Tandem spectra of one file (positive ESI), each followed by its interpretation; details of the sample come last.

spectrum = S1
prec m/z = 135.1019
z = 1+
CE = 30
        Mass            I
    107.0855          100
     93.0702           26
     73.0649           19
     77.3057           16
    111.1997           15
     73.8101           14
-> Composition C6H15O3+; not identified further. A better scan would help confirm this. Some main peaks are unassigned, so the spectrum may be mixed. Eluted at 3.1 min.

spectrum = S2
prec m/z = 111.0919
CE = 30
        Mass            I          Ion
    111.0919          100 C6H11N2+ precursor
     70.0653           17 C4H8N+ (C2H3N lost)
     96.6864            3
-> Composition C6H11N2+; not identified further. A better scan would help confirm this. Eluted at 3.1 min.

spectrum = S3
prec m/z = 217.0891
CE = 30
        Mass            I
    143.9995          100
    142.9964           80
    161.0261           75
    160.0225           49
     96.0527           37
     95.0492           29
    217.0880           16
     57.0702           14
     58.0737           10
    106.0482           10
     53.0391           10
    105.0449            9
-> Reads as magnesium adduct ion (MgC4H16N3O4Na+). Eluted at 3.2 min.

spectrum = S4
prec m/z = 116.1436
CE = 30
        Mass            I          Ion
    116.1434          100 C7H18N+ precursor
     74.0966           98 C4H12N+ (C3H6 lost)
     98.0966           11
     92.1940            8
     53.1685            8
     51.1402            7
     61.5602            7
     61.6865            7
-> Ion C7H18N+, likely [M+H]+ of C7H17N; structure open. Class: Organonitrogen compounds. A better scan would help confirm this. Eluted at 3.2 min.
Structure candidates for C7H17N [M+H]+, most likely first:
CCCN(CC)CC 0.23
Heptylamine, CCCCCCCN 0.07
N-methyl-N-propan-2-ylpropan-2-amine, CC(C)N(C)C(C)C 0.04
other 0.66

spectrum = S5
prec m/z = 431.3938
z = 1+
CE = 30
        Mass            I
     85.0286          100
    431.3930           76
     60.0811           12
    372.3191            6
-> Fragments with one fitting formula: 85.0286 C4H5O2+, 60.0811 C3H10N+. Possible markers: 85.0286 (the acylcarnitine marker). Formula: undetermined. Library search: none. Eluted at 3.2 min.

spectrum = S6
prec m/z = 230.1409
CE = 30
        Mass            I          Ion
    230.1407          100 C12H16N5+ precursor
    124.0871            2   C6H10N3+
    142.9958            2
    148.0876            1 C8H10N3+ (C4H6N2 lost)
-> Tentative composition C12H16N5+. A better scan would help confirm this. Eluted at 3.3 min.

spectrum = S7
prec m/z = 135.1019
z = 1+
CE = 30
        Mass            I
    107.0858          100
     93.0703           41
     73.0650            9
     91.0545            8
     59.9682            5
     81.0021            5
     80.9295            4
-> Tentative composition C6H15O3+. A better scan would help confirm this. Some main peaks are unassigned, so the spectrum may be mixed. The spectrum may be mixed. Eluted at 3.3 min.

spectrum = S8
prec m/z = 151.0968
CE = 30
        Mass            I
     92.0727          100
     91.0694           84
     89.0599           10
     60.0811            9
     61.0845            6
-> Composition C6H15O4+; not identified further. Some main peaks are unassigned, so the spectrum may be mixed. The spectrum may be mixed. Eluted at 3.3 min.

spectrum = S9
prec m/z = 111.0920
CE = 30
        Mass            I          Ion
    111.0919          100 C6H11N2+ precursor
     70.0656           21 C4H8N+ (C2H3N lost)
     51.4486            3
     82.3988            2
-> Composition C6H11N2+; not identified further. A better scan would help confirm this. Eluted at 3.3 min.

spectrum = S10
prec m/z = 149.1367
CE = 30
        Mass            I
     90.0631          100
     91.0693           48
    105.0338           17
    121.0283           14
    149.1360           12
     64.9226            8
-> Mass differences fit C3H9N to 90.0631. Formula: undetermined. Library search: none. Eluted at 3.4 min.

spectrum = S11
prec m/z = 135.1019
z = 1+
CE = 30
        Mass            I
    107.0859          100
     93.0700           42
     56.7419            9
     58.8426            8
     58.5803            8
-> Tentative composition C6H15O3+. A better scan would help confirm this. Some main peaks are unassigned, so the spectrum may be mixed. Eluted at 3.4 min.

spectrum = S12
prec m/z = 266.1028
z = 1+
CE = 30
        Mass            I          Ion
    191.0707          100 C11H11O3+ (C2H5NO2 lost)
-> Tentative composition C13H16NO5+. A better scan would help confirm this. Eluted at 3.4 min.

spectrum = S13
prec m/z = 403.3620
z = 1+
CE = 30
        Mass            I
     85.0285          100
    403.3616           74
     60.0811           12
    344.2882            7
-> Fragments with one fitting formula: 85.0285 C4H5O2+, 60.0811 C3H10N+. Possible markers: 85.0285 (the acylcarnitine marker). Formula: undetermined. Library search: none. Eluted at 3.4 min.

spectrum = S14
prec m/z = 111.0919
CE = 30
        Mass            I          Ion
    111.0920          100 C6H11N2+ precursor
     70.0655           20 C4H8N+ (C2H3N lost)
     61.5896            3
     53.6919            2
-> Composition C6H11N2+; not identified further. A better scan would help confirm this. Eluted at 3.4 min.

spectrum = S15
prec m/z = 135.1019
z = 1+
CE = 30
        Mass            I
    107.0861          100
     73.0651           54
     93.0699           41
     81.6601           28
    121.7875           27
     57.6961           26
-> Composition C6H15O3+; not identified further. A better scan would help confirm this. Some main peaks are unassigned, so the spectrum may be mixed. Eluted at 3.5 min.

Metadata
Organism or sample type: Homo sapiens
Mass spectrometer: Thermo Q Exactive Plus Orbitrap
This injection: time: time point 5; material: jejunum lumen supernatant; method: HILIC, positive mode; factor: Time point 5
Data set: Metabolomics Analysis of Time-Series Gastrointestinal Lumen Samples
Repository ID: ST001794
